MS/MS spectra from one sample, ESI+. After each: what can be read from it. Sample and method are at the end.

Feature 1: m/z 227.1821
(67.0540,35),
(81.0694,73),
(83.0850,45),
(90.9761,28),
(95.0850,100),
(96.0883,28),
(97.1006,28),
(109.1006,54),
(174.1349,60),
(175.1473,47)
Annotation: The ion is C13H24NO2+. The selected precursor is its M+1 isotope peak. Estimated probability 0.98. It comes off at 680 s.

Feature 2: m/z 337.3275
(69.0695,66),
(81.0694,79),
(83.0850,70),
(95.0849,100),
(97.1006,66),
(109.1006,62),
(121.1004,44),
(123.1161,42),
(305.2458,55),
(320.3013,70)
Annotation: Tentative composition C22H42NO+. The selected precursor is its M+1 isotope peak. Estimated probability 0.88. It comes off at 675 s.

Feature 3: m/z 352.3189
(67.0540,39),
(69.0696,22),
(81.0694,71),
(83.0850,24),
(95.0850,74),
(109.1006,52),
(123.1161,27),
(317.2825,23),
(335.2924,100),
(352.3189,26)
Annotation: A weak lead: FA 22:3, C22H38O2, [M+NH4]+. Estimated probability 0.51. It comes off at 669 s.
Peak assignments: 67.0540 = C5H7+ | 69.0696 = C5H9+ | 81.0694 = C6H9+ | 83.0850 = C6H11+ | 95.0850 = C7H11+ | 109.1006 = C8H13+ | 123.1161 = C9H15+ | 317.2825 = C22H37O+ (loss of H2O + NH3) | 335.2924 = C22H39O2+ (loss of NH3) | 352.3189 = precursor

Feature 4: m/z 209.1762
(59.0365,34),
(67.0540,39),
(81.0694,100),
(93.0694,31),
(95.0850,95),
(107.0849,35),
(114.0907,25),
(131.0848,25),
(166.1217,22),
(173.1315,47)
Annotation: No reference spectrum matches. No confident formula. Fragments with one fitting formula: 166.1217 C10H16NO+. It comes off at 681 s.

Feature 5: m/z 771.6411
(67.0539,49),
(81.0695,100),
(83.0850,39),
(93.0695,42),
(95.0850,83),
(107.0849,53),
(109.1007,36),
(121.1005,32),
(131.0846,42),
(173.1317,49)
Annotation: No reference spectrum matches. No confident formula. Fragments with one fitting formula: 173.1317 C13H17+, 131.0846 C10H11+, 121.1005 C9H13+, 109.1007 C8H13+, 107.0849 C8H11+, 95.0850 C7H11+, 93.0695 C7H9+, 83.0850 C6H11+, 81.0695 C6H9+, 67.0539 C5H7+. It comes off at 681 s.

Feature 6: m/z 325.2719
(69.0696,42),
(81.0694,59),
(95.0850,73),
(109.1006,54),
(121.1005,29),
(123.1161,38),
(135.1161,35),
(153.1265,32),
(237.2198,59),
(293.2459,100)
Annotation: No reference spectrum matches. No confident formula. Precursor loses CH4O to 293.2459. Fragments with one fitting formula: 153.1265 C10H17O+, 135.1161 C10H15+, 123.1161 C9H15+, 121.1005 C9H13+, 109.1006 C8H13+, 95.0850 C7H11+, 81.0694 C6H9+, 69.0696 C5H9+. It comes off at 675 s.

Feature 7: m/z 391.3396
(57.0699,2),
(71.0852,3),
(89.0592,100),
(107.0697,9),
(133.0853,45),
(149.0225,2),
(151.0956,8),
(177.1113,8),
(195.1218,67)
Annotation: Likely 2-[2-[2-(2-tetradecoxyethoxy)ethoxy]ethoxy]ethanol, CCCCCCCCCCCCCCOCCOCCOCCOCCO or a close isomer (C22H46O5, [M+H]+). Likely class: Organooxygen compounds. Estimated probability 0.72. It comes off at 670 s.
Peak assignments: 107.0697 = C4H11O3+ | 151.0956 = C6H15O4+ | 195.1218 = C8H19O5+
Structure candidates for C22H46O5 [M+H]+, most likely first: 72% 2-[2-[2-(2-tetradecoxyethoxy)ethoxy]ethoxy]ethanol, CCCCCCCCCCCCCCOCCOCCOCCOCCO | 28% something else

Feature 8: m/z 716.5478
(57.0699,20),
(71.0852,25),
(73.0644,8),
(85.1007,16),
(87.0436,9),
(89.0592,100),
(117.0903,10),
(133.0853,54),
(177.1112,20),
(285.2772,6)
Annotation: Tentatively CCCCCCCCCCCCCCOCCOCCOCCOCCOCCOCCOCCOCCOCCOCCOCCO or a related isomer (C36H74O12, [M+NH4]+). Estimated probability 0.56. It comes off at 670 s.
Peak assignments: 57.0699 = C4H9+ | 71.0852 = C5H11+ | 73.0644 = C4H9O+ | 85.1007 = C6H13+ | 87.0436 = C4H7O2+ | 89.0592 = C4H9O2+ | 117.0903 = C6H13O2+ | 133.0853 = C6H13O3+ | 177.1112 = C8H17O4+ | 285.2772 = C18H37O2+
Structure candidates for C36H74O12 [M+NH4]+, most likely first: 56% CCCCCCCCCCCCCCOCCOCCOCCOCCOCCOCCOCCOCCOCCOCCOCCO | 44% something else

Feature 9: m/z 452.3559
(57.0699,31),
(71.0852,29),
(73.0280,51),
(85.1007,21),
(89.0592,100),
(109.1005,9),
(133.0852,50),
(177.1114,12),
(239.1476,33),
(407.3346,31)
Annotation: Ion C23H50NO7+, likely [M+NH4]+ of C23H46O7; structure open. Estimated probability 0.84. It comes off at 661 s.
Peak assignments: 57.0699 = C4H9+ | 71.0852 = C5H11+ | 73.0280 = C3H5O2+ | 85.1007 = C6H13+ | 89.0592 = C4H9O2+ | 109.1005 = C8H13+ | 133.0852 = C6H13O3+ | 177.1114 = C8H17O4+ | 239.1476 = C10H23O6+ | 407.3346 = C22H47O6+ (loss of CH3NO)
Structure candidates for C23H46O7 [M+NH4]+, most likely first: 9% CCCCCCCCCCCCOCCOCCOCCOCCOCCOC=O (in silico) | 7% C=CCCCCCCCCCOCCOCCOCCOCCOCCOCCO | 84% something else

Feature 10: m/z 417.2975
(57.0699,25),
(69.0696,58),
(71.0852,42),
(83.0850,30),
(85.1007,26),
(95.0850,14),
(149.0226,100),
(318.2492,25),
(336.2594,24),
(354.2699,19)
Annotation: Tentative composition C26H41O4+. Estimated probability 0.53. It comes off at 666 s.
Peak assignments: 57.0699 = C4H9+ | 69.0696 = C5H9+ | 71.0852 = C5H11+ | 83.0850 = C6H11+ | 85.1007 = C6H13+ | 95.0850 = C7H11+ | 149.0226 = C8H5O3+

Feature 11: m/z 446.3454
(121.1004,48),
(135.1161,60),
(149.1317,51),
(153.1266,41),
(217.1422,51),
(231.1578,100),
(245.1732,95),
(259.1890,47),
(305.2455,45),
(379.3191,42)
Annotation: Ion C24H48NO6+, likely [M+NH4]+ of C24H44O6; structure open. Estimated probability 0.87. It comes off at 673 s.
Peak assignments: 121.1004 = C9H13+ | 135.1161 = C10H15+ | 149.1317 = C11H17+ | 153.1266 = C10H17O+ | 217.1422 = C11H21O4+ | 231.1578 = C12H23O4+ | 245.1732 = C13H25O4+ | 259.1890 = C14H27O4+

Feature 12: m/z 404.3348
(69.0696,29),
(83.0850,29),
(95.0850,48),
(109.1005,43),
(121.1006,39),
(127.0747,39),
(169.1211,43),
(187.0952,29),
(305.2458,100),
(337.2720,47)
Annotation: Ion C22H46NO5+, likely [M+NH4]+ of C22H42O5; structure open. Estimated probability 0.84. It comes off at 668 s.
Peak assignments: 69.0696 = C5H9+ | 83.0850 = C6H11+ | 95.0850 = C7H11+ | 109.1005 = C8H13+ | 121.1006 = C9H13+ | 127.0747 = C7H11O2+ | 169.1211 = C10H17O2+ | 187.0952 = C9H15O4+ | 305.2458 = C20H33O2+ (loss of C2H13NO3) | 337.2720 = C21H37O3+ (loss of CH9NO2)

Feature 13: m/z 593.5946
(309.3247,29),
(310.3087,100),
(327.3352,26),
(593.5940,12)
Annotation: Likely CCCCCCCCCCCCCCCCCC(=O)NCCNC(=O)CCCCCCCCCCCCCCCCC or a close isomer (C38H76N2O2, [M+H]+). Likely class: Fatty Acyls. Estimated probability 0.75. It comes off at 682 s.
Peak assignments: 309.3247 = C20H41N2+ | 310.3087 = C20H40NO+ | 327.3352 = C20H43N2O+ | 593.5940 = precursor
Structure candidates for C38H76N2O2 [M+H]+, most likely first: 75% CCCCCCCCCCCCCCCCCC(=O)NCCNC(=O)CCCCCCCCCCCCCCCCC | 25% something else

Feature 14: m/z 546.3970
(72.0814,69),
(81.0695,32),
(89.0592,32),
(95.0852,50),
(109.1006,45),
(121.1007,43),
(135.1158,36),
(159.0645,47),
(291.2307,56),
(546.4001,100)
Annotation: Tentative composition C29H56NO8+. Estimated probability 0.56. It comes off at 686 s.
Peak assignments: 81.0695 = C6H9+ | 95.0852 = C7H11+ | 109.1006 = C8H13+ | 121.1007 = C9H13+ | 135.1158 = C10H15+ | 159.0645 = C7H11O4+ | 291.2307 = C19H31O2+ | 546.4001 = precursor

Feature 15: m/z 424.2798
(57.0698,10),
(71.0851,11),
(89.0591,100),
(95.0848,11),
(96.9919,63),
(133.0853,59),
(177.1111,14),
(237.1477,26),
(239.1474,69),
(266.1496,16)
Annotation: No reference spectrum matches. Ranked ion formulas (unconfirmed): C20H43NO6P+ 0.60. Top candidate: [M+H]+ of C20H42NO6P. Assuming C20H43NO6P+: fragments: 266.1496 C11H25NO4P+, 133.0853 C6H13O3+, 96.9919 C4HO3+, 95.0848 C7H11+, 89.0591 C4H9O2+, 71.0851 C5H11+, 57.0698 C4H9+. It comes off at 681 s.

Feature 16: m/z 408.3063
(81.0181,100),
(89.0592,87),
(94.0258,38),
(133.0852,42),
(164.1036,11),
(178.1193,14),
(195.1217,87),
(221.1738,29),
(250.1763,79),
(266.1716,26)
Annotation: Tentative composition C22H43NNaO4+. Estimated probability 0.67. It comes off at 679 s.
Peak assignments: 81.0181 = CH5O4+ | 94.0258 = C3H5NNaO+ | 164.1036 = C8H15NNaO+ | 178.1193 = C9H17NNaO+ | 221.1738 = C11H25O4+ | 250.1763 = C13H25NNaO2+ | 266.1716 = C13H25NNaO3+

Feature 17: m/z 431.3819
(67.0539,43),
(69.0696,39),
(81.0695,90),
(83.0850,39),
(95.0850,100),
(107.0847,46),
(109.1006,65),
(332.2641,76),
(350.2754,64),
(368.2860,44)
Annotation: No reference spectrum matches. Ranked ion formulas (unconfirmed): C24H51N2O4+ 0.59. Assuming C24H51N2O4+: fragments: 109.1006 C8H13+, 107.0847 C8H11+, 95.0850 C7H11+, 83.0850 C6H11+, 81.0695 C6H9+, 69.0696 C5H9+, 67.0539 C5H7+. It comes off at 681 s.

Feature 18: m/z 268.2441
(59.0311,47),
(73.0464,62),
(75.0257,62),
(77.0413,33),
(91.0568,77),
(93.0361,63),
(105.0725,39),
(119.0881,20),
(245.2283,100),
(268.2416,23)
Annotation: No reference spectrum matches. No confident formula. It comes off at 671 s.

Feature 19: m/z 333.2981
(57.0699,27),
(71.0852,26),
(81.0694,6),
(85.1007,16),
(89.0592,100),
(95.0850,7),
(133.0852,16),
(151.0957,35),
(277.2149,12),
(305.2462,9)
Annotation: Tentatively 2-[2-(2-tridecoxyethoxy)ethoxy]ethanol, CCCCCCCCCCCCCOCCOCCOCCO or a related isomer (C19H40O4, [M+H]+). Estimated probability 0.61. It comes off at 660 s.
Peak assignments: 57.0699 = C4H9+ | 71.0852 = C5H11+ | 81.0694 = C6H9+ | 85.1007 = C6H13+ | 95.0850 = C7H11+ | 151.0957 = C6H15O4+
Structure candidates for C19H40O4 [M+H]+, most likely first: 61% 2-[2-(2-tridecoxyethoxy)ethoxy]ethanol, CCCCCCCCCCCCCOCCOCCOCCO | 4% 2-[2-[2-(11-methyldodecoxy)ethoxy]ethoxy]ethanol, CC(C)CCCCCCCCCCOCCOCCOCCO | 35% something else

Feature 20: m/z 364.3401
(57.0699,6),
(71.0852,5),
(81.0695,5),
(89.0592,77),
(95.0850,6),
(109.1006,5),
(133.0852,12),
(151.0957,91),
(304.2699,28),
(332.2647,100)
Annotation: Ion C20H46NO4+, likely [M+NH4]+ of C20H42O4; structure open. Estimated probability 0.85. It comes off at 675 s.
Peak assignments: 57.0699 = C4H9+ | 71.0852 = C5H11+ | 81.0695 = C6H9+ | 95.0850 = C7H11+ | 109.1006 = C8H13+ | 151.0957 = C6H15O4+
Structure candidates for C20H42O4 [M+NH4]+, most likely first: 46% 2-[2-(2-tetradecoxyethoxy)ethoxy]ethanol, CCCCCCCCCCCCCCOCCOCCOCCO | 9% 2-[2-(2-tetradecan-2-yloxyethoxy)ethoxy]ethanol, CCCCCCCCCCCCC(C)OCCOCCOCCO | 45% something else

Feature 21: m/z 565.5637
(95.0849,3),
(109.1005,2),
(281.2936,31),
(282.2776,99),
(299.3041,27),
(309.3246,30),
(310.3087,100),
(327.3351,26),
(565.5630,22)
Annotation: Likely N-[2-(hexadecanoylamino)ethyl]octadecanamide, CCCCCCCCCCCCCCCCCC(=O)NCCNC(=O)CCCCCCCCCCCCCCC or a close isomer (C36H72N2O2, [M+H]+). Estimated probability 0.73. It comes off at 678 s.
Peak assignments: 281.2936 = C18H37N2+ | 282.2776 = C18H36NO+ | 299.3041 = C18H39N2O+ | 309.3246 = C20H41N2+ | 310.3087 = C20H40NO+ | 327.3351 = C20H43N2O+ | 565.5630 = precursor
Structure candidates for C36H72N2O2 [M+H]+, most likely first: 73% N-[2-(hexadecanoylamino)ethyl]octadecanamide, CCCCCCCCCCCCCCCCCC(=O)NCCNC(=O)CCCCCCCCCCCCCCC | 27% something else

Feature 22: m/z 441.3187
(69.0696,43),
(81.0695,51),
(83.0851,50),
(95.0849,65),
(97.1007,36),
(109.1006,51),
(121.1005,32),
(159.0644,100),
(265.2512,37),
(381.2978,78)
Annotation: Ion C25H45O6+, likely [M+H]+ of C25H44O6; structure open. Likely class: Glycerolipids. Estimated probability 0.97. It comes off at 665 s.
Peak assignments: 69.0696 = C5H9+ | 81.0695 = C6H9+ | 83.0851 = C6H11+ | 95.0849 = C7H11+ | 97.1007 = C7H13+ | 109.1006 = C8H13+ | 121.1005 = C9H13+ | 159.0644 = C7H11O4+ | 265.2512 = C18H33O+ | 381.2978 = C23H41O4+ (loss of C2H4O2)

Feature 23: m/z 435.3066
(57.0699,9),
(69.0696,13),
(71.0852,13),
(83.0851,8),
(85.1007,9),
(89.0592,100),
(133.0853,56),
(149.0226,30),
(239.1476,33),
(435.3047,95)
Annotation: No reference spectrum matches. No confident formula. Fragments with one fitting formula: 133.0853 C6H13O3+, 89.0592 C4H9O2+, 85.1007 C6H13+, 83.0851 C6H11+, 71.0852 C5H11+, 69.0696 C5H9+, 57.0699 C4H9+. Often a marker: 133.0853 (polyethylene glycol unit), 89.0592 (polyethylene glycol unit); isomers are possible. It comes off at 671 s.

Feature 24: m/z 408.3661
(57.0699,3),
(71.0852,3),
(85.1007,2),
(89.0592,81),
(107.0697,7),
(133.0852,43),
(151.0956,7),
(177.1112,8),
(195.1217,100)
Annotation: Tentatively 2-[2-[2-(2-tetradecoxyethoxy)ethoxy]ethoxy]ethanol, CCCCCCCCCCCCCCOCCOCCOCCOCCO or a related isomer (C22H46O5, [M+NH4]+). Likely class: Organooxygen compounds. Estimated probability 0.64. It comes off at 668 s.
Peak assignments: 107.0697 = C4H11O3+ | 151.0956 = C6H15O4+ | 195.1217 = C8H19O5+
Structure candidates for C22H46O5 [M+NH4]+, most likely first: 64% 2-[2-[2-(2-tetradecoxyethoxy)ethoxy]ethoxy]ethanol, CCCCCCCCCCCCCCOCCOCCOCCOCCO | 36% something else

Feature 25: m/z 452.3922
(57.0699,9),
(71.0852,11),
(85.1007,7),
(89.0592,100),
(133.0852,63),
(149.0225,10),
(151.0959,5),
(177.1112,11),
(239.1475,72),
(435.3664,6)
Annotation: Likely CCCCCCCCCCCCCCOCCOCCOCCOCCOCCO or a close isomer (C24H50O6, [M+NH4]+). Estimated probability 0.74. It comes off at 679 s.
Peak assignments: 57.0699 = C4H9+ | 71.0852 = C5H11+ | 85.1007 = C6H13+ | 151.0959 = C6H15O4+ | 239.1475 = C10H23O6+ | 435.3664 = C24H51O6+ (loss of NH3)
Structure candidates for C24H50O6 [M+NH4]+, most likely first: 74% CCCCCCCCCCCCCCOCCOCCOCCOCCOCCO | 26% something else

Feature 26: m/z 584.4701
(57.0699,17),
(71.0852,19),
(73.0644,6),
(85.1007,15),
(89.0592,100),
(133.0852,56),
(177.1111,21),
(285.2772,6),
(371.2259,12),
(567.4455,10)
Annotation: Tentatively CCCCCCCCCCCCCCOCCOCCOCCOCCOCCOCCOCCOCCO or a related isomer (C30H62O9, [M+NH4]+). Estimated probability 0.56. It comes off at 673 s.
Peak assignments: 57.0699 = C4H9+ | 71.0852 = C5H11+ | 73.0644 = C4H9O+ | 85.1007 = C6H13+ | 89.0592 = C4H9O2+ | 133.0852 = C6H13O3+ | 177.1111 = C8H17O4+ | 285.2772 = C18H37O2+ | 371.2259 = C16H35O9+
Structure candidates for C30H62O9 [M+NH4]+, most likely first: 56% CCCCCCCCCCCCCCOCCOCCOCCOCCOCCOCCOCCOCCO | 44% something else

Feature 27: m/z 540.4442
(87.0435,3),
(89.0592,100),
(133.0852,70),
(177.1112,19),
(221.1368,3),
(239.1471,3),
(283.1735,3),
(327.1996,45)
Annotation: Tentatively CCCCCCCCCCCCCCOCCOCCOCCOCCOCCOCCOCCO or a related isomer (C28H58O8, [M+NH4]+). Estimated probability 0.61. It comes off at 666 s.
Peak assignments: 327.1996 = C14H31O8+
Structure candidates for C28H58O8 [M+NH4]+, most likely first: 61% CCCCCCCCCCCCCCOCCOCCOCCOCCOCCOCCOCCO | 39% something else

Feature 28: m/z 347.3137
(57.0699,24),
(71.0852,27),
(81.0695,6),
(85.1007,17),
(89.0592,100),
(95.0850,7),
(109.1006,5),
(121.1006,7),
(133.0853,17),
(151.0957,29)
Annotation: Tentatively 2-[2-(2-tetradecoxyethoxy)ethoxy]ethanol, CCCCCCCCCCCCCCOCCOCCOCCO or a related isomer (C20H42O4, [M+H]+). Likely class: Organooxygen compounds. Estimated probability 0.52. It comes off at 678 s.
Peak assignments: 57.0699 = C4H9+ | 71.0852 = C5H11+ | 81.0695 = C6H9+ | 85.1007 = C6H13+ | 95.0850 = C7H11+ | 109.1006 = C8H13+ | 121.1006 = C9H13+ | 151.0957 = C6H15O4+
Structure candidates for C20H42O4 [M+H]+, most likely first: 52% 2-[2-(2-tetradecoxyethoxy)ethoxy]ethanol, CCCCCCCCCCCCCCOCCOCCOCCO | 48% something else

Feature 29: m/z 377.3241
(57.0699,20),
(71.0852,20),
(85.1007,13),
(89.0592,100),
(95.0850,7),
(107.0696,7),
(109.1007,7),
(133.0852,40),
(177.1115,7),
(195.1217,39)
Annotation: Tentatively 2-[2-[2-(2-tridecoxyethoxy)ethoxy]ethoxy]ethanol, CCCCCCCCCCCCCOCCOCCOCCOCCO or a related isomer (C21H44O5, [M+H]+). Estimated probability 0.59. It comes off at 660 s.
Peak assignments: 57.0699 = C4H9+ | 71.0852 = C5H11+ | 85.1007 = C6H13+ | 95.0850 = C7H11+ | 107.0696 = C4H11O3+ | 109.1007 = C8H13+ | 195.1217 = C8H19O5+
Structure candidates for C21H44O5 [M+H]+, most likely first: 59% 2-[2-[2-(2-tridecoxyethoxy)ethoxy]ethoxy]ethanol, CCCCCCCCCCCCCOCCOCCOCCOCCO | 41% something else

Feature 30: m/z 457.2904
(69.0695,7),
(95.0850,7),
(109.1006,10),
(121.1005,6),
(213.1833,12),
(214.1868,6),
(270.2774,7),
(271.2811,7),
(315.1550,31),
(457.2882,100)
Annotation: Ion C26H42NaO5+, likely [M+Na]+ of C26H42O5; structure open. A better scan would help confirm this. Estimated probability 0.80. It comes off at 674 s.
Peak assignments: 69.0695 = C5H9+ | 95.0850 = C7H11+ | 109.1006 = C8H13+ | 121.1005 = C9H13+ | 213.1833 = C13H25O2+ | 315.1550 = C17H24NaO4+ | 457.2882 = precursor

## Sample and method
Listed for the study as a whole: environmental samples, Synechococcus
MS platform: Q Exactive Plus
Preparation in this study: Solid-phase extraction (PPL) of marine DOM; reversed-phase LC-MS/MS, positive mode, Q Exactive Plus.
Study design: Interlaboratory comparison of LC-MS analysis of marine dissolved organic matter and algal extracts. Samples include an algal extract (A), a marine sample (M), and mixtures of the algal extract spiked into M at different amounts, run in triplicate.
Material: marine dissolved organic matter
Method: positive mode MS2, Q Exactive Plus
Study: DOM Inter-Laboratory-LCMS-2021-Lab030
Tags: DOM, Interlab study
